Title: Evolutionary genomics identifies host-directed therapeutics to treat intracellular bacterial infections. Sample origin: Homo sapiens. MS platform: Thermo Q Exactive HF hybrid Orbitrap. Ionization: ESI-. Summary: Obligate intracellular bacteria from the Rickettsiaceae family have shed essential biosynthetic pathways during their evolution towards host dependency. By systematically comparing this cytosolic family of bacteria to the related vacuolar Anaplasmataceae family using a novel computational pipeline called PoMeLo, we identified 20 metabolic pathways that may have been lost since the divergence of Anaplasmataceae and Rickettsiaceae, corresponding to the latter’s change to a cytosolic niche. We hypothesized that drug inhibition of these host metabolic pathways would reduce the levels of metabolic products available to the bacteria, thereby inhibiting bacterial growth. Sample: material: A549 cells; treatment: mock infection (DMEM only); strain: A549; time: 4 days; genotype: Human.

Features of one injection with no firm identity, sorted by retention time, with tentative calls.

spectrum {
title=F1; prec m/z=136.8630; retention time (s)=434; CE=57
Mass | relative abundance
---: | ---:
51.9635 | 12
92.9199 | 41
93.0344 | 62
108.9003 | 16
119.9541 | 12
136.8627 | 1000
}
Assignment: Likely inorganic or metal-containing ion. This scan alone may not settle the call.

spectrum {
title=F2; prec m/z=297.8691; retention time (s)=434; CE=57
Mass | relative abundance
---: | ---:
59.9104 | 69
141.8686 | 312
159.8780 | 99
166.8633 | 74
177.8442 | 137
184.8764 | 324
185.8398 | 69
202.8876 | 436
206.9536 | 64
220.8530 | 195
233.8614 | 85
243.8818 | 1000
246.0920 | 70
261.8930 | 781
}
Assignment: Likely inorganic or metal-containing ion.

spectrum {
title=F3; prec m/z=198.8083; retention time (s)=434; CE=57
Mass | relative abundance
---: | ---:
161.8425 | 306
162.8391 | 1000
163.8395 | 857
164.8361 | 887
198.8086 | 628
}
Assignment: Likely inorganic or metal-containing ion.
